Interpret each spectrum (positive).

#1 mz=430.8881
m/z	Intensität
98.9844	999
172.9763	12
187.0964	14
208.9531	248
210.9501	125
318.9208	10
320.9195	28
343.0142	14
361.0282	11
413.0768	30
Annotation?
Likely inorganic or metal-containing ion. Confidence 0.80. Eluted at 4.6 min.

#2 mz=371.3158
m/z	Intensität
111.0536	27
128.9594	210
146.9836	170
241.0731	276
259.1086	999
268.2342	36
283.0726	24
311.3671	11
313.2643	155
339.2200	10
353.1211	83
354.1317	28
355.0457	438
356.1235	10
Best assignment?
The ion is C22H43O4+. This scan alone may not settle the call. Much of the strong signal is not assigned to this ion. Eluted at 4.7 min.

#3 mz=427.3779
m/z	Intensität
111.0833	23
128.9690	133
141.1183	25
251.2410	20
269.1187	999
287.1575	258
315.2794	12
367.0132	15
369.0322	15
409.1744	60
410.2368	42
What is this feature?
The ion is C26H51O4+. This scan alone may not settle the call. Much of the strong signal is not assigned to this ion. Eluted at 4.7 min.

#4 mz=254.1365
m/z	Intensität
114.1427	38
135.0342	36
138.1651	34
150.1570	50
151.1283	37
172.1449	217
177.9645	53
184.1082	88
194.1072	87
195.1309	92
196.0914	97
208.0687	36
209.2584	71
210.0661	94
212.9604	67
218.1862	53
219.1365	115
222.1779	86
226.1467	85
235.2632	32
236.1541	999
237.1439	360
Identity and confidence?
The ion is C11H21NNaO4+. Another ion of the same compound would help confirm this. Much of the strong signal is not assigned to this ion. Eluted at 4.7 min.

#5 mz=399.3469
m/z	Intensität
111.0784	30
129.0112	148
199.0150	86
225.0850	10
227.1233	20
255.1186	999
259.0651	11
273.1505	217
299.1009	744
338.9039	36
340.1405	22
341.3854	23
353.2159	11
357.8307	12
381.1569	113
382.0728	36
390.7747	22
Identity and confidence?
The ion is C24H47O4+. This scan alone may not settle the call. Much of the strong signal is not assigned to this ion. Eluted at 4.8 min.

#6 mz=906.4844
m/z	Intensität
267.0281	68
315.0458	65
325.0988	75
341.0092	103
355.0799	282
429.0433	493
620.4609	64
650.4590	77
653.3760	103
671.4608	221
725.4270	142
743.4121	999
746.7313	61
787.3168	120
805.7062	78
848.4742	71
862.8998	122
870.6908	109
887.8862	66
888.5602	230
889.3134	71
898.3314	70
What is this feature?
Tentative composition C47H72NO16+. Eluted at 4.8 min.

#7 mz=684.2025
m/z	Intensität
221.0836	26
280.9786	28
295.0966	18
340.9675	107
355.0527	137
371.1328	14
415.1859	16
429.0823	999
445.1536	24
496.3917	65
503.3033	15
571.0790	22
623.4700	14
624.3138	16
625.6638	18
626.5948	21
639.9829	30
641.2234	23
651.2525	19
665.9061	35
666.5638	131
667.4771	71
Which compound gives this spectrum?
Likely siloxane background ion. This scan alone may not settle the call. Confidence 0.93. Eluted at 4.9 min.

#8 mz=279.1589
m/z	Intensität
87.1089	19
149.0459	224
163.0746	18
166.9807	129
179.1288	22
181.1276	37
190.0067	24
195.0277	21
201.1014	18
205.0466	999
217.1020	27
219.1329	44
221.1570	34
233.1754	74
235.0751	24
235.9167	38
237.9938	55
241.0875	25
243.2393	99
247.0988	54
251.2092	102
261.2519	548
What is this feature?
The ion is C16H23O4+. This scan alone may not settle the call. Much of the strong signal is not assigned to this ion. Eluted at 4.9 min.

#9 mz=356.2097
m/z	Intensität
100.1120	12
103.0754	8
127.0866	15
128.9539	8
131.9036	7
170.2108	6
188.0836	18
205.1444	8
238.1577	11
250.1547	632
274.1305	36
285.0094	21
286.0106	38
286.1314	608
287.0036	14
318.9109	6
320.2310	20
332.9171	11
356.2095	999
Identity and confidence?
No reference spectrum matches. Candidate ion formulas, none certain: C17H31N3O3P+ (67% of fragment height). Eluted at 4.9 min.

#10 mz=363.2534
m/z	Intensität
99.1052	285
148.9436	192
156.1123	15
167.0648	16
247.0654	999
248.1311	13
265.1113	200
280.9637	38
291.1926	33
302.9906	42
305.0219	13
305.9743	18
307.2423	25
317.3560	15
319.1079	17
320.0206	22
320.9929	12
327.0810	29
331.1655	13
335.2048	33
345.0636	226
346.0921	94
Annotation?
Tentative composition C22H35O4+. This scan alone may not settle the call. Much of the strong signal is not assigned to this ion. Eluted at 5.0 min.

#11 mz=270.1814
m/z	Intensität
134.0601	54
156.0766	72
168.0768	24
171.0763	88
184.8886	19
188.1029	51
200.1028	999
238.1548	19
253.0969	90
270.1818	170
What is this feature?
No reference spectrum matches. Candidate ion formulas, none certain: C13H24N3O3+ (84% of fragment height). The first would be C13H23N3O3 as [M+H]+. Under C13H24N3O3+: fragment formulas: 200.1028 C8H14N3O3+, 188.1029 C7H14N3O3+, 171.0763 C7H11N2O3+, 156.0766 C6H10N3O2+, 134.0601 C8H8NO+. Eluted at 5.1 min.

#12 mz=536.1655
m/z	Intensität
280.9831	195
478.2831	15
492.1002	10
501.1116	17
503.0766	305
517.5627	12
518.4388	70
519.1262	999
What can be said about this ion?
Likely siloxane background ion. This scan alone may not settle the call. Confidence 0.93. Eluted at 5.1 min.

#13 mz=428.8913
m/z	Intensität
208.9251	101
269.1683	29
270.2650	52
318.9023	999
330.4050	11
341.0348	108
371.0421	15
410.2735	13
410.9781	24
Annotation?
Likely inorganic or metal-containing ion. Confidence 0.80. Eluted at 5.2 min.

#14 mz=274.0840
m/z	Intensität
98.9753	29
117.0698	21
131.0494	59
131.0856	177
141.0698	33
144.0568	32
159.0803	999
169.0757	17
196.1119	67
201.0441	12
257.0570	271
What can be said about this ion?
Tentative composition C11H17NO5P+. Confidence 0.63. Eluted at 5.2 min.
Peak formulas, by exact mass: 257.0570 C11H14O5P+ (loss of NH3); 131.0856 C10H11+; 131.0494 C9H7O+

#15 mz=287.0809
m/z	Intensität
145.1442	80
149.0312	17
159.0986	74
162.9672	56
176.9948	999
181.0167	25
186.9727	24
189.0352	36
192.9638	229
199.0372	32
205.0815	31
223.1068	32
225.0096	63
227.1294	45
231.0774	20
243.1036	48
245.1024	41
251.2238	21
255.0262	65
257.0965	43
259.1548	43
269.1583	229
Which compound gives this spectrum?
Tentative composition C9H21O6P2+. This scan alone may not settle the call. Much of the strong signal is not assigned to this ion. Eluted at 5.3 min.

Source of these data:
Organism: Homo sapiens
Mass spectrometer: LTQ Orbitrap Velos
Time: 7 h
Strain: Calu-3
Method: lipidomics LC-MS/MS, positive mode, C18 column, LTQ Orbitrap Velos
Material: cultured lung cells, lipid extract
Treatment: mock infection
Extract: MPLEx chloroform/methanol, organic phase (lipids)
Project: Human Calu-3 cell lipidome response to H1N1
